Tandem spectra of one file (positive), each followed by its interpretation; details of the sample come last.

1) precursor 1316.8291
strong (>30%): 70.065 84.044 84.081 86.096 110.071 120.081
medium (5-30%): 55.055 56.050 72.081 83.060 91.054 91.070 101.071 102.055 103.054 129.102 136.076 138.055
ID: Fragments with one fitting formula: 136.076 C8H10NO+, 129.102 C6H13N2O+, 120.081 C8H10N+, 110.071 C5H8N3+, 103.054 C8H7+, 102.055 C4H8NO2+, 101.071 C4H9N2O+, 91.054 C7H7+, 86.096 C5H12N+, 84.081 C5H10N+, 84.044 C4H6NO+, 83.060 C4H7N2+, 72.081 C4H10N+, 70.065 C4H8N+, 56.050 C3H6N+, 55.055 C4H7+. Possible markers: 120.081 (phenylalanine immonium), 110.071 (histidine immonium), 86.096 (leucine or isoleucine immonium). RT = 296 s

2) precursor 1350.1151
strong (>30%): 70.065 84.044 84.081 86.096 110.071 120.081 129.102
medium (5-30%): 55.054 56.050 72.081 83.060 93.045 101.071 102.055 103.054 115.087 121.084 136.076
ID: Fragments with one fitting formula: 136.076 C8H10NO+, 129.102 C6H13N2O+, 120.081 C8H10N+, 115.087 C5H11N2O+, 110.071 C5H8N3+, 103.054 C8H7+, 102.055 C4H8NO2+, 101.071 C4H9N2O+, 93.045 C5H5N2+, 86.096 C5H12N+, 84.081 C5H10N+, 84.044 C4H6NO+, 83.060 C4H7N2+, 72.081 C4H10N+, 70.065 C4H8N+, 56.050 C3H6N+, 55.054 C4H7+. Possible markers: 136.076 (tyrosine immonium), 120.081 (phenylalanine immonium), 110.071 (histidine immonium). RT = 297 s

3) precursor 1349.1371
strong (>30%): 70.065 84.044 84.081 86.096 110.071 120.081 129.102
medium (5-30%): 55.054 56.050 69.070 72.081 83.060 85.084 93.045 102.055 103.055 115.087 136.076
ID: Fragments with one fitting formula: 136.076 C8H10NO+, 129.102 C6H13N2O+, 120.081 C8H10N+, 115.087 C5H11N2O+, 110.071 C5H8N3+, 103.055 C8H7+, 102.055 C4H8NO2+, 93.045 C5H5N2+, 86.096 C5H12N+, 84.081 C5H10N+, 84.044 C4H6NO+, 83.060 C4H7N2+, 72.081 C4H10N+, 70.065 C4H8N+, 69.070 C5H9+, 56.050 C3H6N+, 55.054 C4H7+. Possible markers: 136.076 (tyrosine immonium), 120.081 (phenylalanine immonium), 110.071 (histidine immonium). RT = 297 s

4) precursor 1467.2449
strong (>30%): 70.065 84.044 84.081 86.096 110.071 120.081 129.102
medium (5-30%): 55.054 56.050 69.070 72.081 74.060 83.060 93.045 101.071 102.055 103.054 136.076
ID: Fragments with one fitting formula: 136.076 C8H10NO+, 129.102 C6H13N2O+, 120.081 C8H10N+, 110.071 C5H8N3+, 103.054 C8H7+, 102.055 C4H8NO2+, 101.071 C4H9N2O+, 93.045 C5H5N2+, 86.096 C5H12N+, 84.081 C5H10N+, 84.044 C4H6NO+, 83.060 C4H7N2+, 74.060 C3H8NO+, 72.081 C4H10N+, 70.065 C4H8N+, 69.070 C5H9+, 56.050 C3H6N+, 55.054 C4H7+. Possible markers: 136.076 (tyrosine immonium), 120.081 (phenylalanine immonium), 110.071 (histidine immonium). RT = 298 s

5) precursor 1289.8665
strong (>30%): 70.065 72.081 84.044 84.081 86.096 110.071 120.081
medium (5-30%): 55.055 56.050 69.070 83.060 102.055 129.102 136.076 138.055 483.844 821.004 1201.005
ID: Fragments with one fitting formula: 138.055 C7H8NO2+, 136.076 C8H10NO+, 129.102 C6H13N2O+, 120.081 C8H10N+, 110.071 C5H8N3+, 102.055 C4H8NO2+, 86.096 C5H12N+, 84.081 C5H10N+, 84.044 C4H6NO+, 83.060 C4H7N2+, 72.081 C4H10N+, 70.065 C4H8N+, 69.070 C5H9+, 56.050 C3H6N+, 55.055 C4H7+. Possible markers: 120.081 (phenylalanine immonium), 110.071 (histidine immonium), 86.096 (leucine or isoleucine immonium). RT = 298 s

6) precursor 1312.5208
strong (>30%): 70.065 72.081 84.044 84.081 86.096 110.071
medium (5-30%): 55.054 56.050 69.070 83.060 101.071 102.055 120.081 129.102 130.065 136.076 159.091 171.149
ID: Fragments with one fitting formula: 171.149 C9H19N2O+, 159.091 C10H11N2+, 136.076 C8H10NO+, 130.065 C9H8N+, 129.102 C6H13N2O+, 120.081 C8H10N+, 110.071 C5H8N3+, 102.055 C4H8NO2+, 101.071 C4H9N2O+, 86.096 C5H12N+, 84.081 C5H10N+, 84.044 C4H6NO+, 83.060 C4H7N2+, 72.081 C4H10N+, 70.065 C4H8N+, 69.070 C5H9+, 56.050 C3H6N+, 55.054 C4H7+. Possible markers: 120.081 (phenylalanine immonium), 110.071 (histidine immonium), 86.096 (leucine or isoleucine immonium). RT = 298 s

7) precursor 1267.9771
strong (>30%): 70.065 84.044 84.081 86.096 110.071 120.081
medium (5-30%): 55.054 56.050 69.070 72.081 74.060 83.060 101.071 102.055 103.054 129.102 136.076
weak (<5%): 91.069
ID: Fragments with one fitting formula: 136.076 C8H10NO+, 129.102 C6H13N2O+, 120.081 C8H10N+, 110.071 C5H8N3+, 103.054 C8H7+, 102.055 C4H8NO2+, 101.071 C4H9N2O+, 86.096 C5H12N+, 84.081 C5H10N+, 84.044 C4H6NO+, 83.060 C4H7N2+, 74.060 C3H8NO+, 72.081 C4H10N+, 70.065 C4H8N+, 69.070 C5H9+, 56.050 C3H6N+, 55.054 C4H7+. Possible markers: 120.081 (phenylalanine immonium), 110.071 (histidine immonium), 86.096 (leucine or isoleucine immonium). RT = 298 s

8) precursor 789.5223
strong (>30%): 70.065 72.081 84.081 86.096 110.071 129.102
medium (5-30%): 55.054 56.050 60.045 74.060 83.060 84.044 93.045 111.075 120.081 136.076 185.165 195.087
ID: Fragments with one fitting formula: 136.076 C8H10NO+, 129.102 C6H13N2O+, 120.081 C8H10N+, 110.071 C5H8N3+, 93.045 C5H5N2+, 86.096 C5H12N+, 84.081 C5H10N+, 84.044 C4H6NO+, 83.060 C4H7N2+, 74.060 C3H8NO+, 72.081 C4H10N+, 70.065 C4H8N+, 60.045 C2H6NO+, 56.050 C3H6N+, 55.054 C4H7+. Possible markers: 120.081 (phenylalanine immonium), 110.071 (histidine immonium), 86.096 (leucine or isoleucine immonium). RT = 298 s

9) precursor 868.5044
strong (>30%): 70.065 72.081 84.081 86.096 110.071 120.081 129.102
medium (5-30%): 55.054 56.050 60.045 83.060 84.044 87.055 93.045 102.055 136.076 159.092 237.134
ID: Fragments with one fitting formula: 159.092 C10H11N2+, 136.076 C8H10NO+, 129.102 C6H13N2O+, 120.081 C8H10N+, 110.071 C5H8N3+, 102.055 C4H8NO2+, 93.045 C5H5N2+, 87.055 C3H7N2O+, 86.096 C5H12N+, 84.081 C5H10N+, 84.044 C4H6NO+, 83.060 C4H7N2+, 72.081 C4H10N+, 70.065 C4H8N+, 60.045 C2H6NO+, 56.050 C3H6N+, 55.054 C4H7+. Possible markers: 120.081 (phenylalanine immonium), 110.071 (histidine immonium), 86.096 (leucine or isoleucine immonium). RT = 299 s

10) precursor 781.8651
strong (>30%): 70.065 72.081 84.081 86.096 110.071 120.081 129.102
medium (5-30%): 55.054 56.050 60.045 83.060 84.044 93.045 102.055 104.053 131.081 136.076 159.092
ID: Fragments with one fitting formula: 159.092 C10H11N2+, 136.076 C8H10NO+, 131.081 C5H11N2O2+, 129.102 C6H13N2O+, 120.081 C8H10N+, 110.071 C5H8N3+, 102.055 C4H8NO2+, 93.045 C5H5N2+, 86.096 C5H12N+, 84.081 C5H10N+, 84.044 C4H6NO+, 83.060 C4H7N2+, 72.081 C4H10N+, 70.065 C4H8N+, 60.045 C2H6NO+, 56.050 C3H6N+, 55.054 C4H7+. Possible markers: 120.081 (phenylalanine immonium), 110.071 (histidine immonium), 86.096 (leucine or isoleucine immonium). RT = 299 s

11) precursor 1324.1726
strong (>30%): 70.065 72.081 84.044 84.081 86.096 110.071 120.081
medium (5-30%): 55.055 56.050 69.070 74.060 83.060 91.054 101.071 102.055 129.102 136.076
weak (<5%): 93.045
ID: Fragments with one fitting formula: 136.076 C8H10NO+, 129.102 C6H13N2O+, 120.081 C8H10N+, 110.071 C5H8N3+, 102.055 C4H8NO2+, 101.071 C4H9N2O+, 91.054 C7H7+, 86.096 C5H12N+, 84.081 C5H10N+, 84.044 C4H6NO+, 83.060 C4H7N2+, 74.060 C3H8NO+, 72.081 C4H10N+, 70.065 C4H8N+, 69.070 C5H9+, 56.050 C3H6N+, 55.055 C4H7+. Possible markers: 120.081 (phenylalanine immonium), 110.071 (histidine immonium), 86.096 (leucine or isoleucine immonium). RT = 299 s

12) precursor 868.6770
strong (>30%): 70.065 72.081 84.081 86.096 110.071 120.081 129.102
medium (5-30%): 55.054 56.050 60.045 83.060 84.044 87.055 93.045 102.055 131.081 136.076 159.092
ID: Fragments with one fitting formula: 159.092 C10H11N2+, 136.076 C8H10NO+, 131.081 C5H11N2O2+, 129.102 C6H13N2O+, 120.081 C8H10N+, 110.071 C5H8N3+, 102.055 C4H8NO2+, 93.045 C5H5N2+, 87.055 C3H7N2O+, 86.096 C5H12N+, 84.081 C5H10N+, 84.044 C4H6NO+, 83.060 C4H7N2+, 72.081 C4H10N+, 70.065 C4H8N+, 60.045 C2H6NO+, 56.050 C3H6N+, 55.054 C4H7+. Possible markers: 120.081 (phenylalanine immonium), 110.071 (histidine immonium), 86.096 (leucine or isoleucine immonium). RT = 299 s

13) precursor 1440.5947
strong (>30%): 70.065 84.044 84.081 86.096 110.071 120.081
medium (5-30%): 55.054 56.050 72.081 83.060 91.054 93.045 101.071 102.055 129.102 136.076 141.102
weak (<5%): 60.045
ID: Fragments with one fitting formula: 141.102 C7H13N2O+, 136.076 C8H10NO+, 129.102 C6H13N2O+, 120.081 C8H10N+, 110.071 C5H8N3+, 102.055 C4H8NO2+, 101.071 C4H9N2O+, 93.045 C5H5N2+, 91.054 C7H7+, 86.096 C5H12N+, 84.081 C5H10N+, 84.044 C4H6NO+, 83.060 C4H7N2+, 72.081 C4H10N+, 70.065 C4H8N+, 56.050 C3H6N+, 55.054 C4H7+. Possible markers: 136.076 (tyrosine immonium), 120.081 (phenylalanine immonium), 110.071 (histidine immonium). RT = 299 s

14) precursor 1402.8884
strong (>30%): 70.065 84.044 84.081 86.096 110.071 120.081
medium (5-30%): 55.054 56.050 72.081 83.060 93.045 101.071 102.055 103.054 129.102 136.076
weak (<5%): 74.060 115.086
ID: Fragments with one fitting formula: 136.076 C8H10NO+, 129.102 C6H13N2O+, 120.081 C8H10N+, 110.071 C5H8N3+, 103.054 C8H7+, 102.055 C4H8NO2+, 101.071 C4H9N2O+, 93.045 C5H5N2+, 86.096 C5H12N+, 84.081 C5H10N+, 84.044 C4H6NO+, 83.060 C4H7N2+, 72.081 C4H10N+, 70.065 C4H8N+, 56.050 C3H6N+, 55.054 C4H7+. Possible markers: 120.081 (phenylalanine immonium), 110.071 (histidine immonium), 86.096 (leucine or isoleucine immonium). RT = 300 s

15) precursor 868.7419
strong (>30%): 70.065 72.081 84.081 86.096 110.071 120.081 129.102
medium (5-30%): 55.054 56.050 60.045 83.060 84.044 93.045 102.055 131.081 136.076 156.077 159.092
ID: Fragments with one fitting formula: 159.092 C10H11N2+, 156.077 C6H10N3O2+, 136.076 C8H10NO+, 131.081 C5H11N2O2+, 129.102 C6H13N2O+, 120.081 C8H10N+, 110.071 C5H8N3+, 102.055 C4H8NO2+, 93.045 C5H5N2+, 86.096 C5H12N+, 84.081 C5H10N+, 84.044 C4H6NO+, 83.060 C4H7N2+, 72.081 C4H10N+, 70.065 C4H8N+, 60.045 C2H6NO+, 56.050 C3H6N+, 55.054 C4H7+. Possible markers: 120.081 (phenylalanine immonium), 110.071 (histidine immonium), 86.096 (leucine or isoleucine immonium). RT = 300 s

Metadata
Species: Mus musculus
Instrument: Q Exactive
Preparation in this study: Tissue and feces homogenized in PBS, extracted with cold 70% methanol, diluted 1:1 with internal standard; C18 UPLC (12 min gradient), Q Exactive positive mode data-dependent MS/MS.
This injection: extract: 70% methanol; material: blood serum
Project: BAAT knockout mouse metabolome
Repository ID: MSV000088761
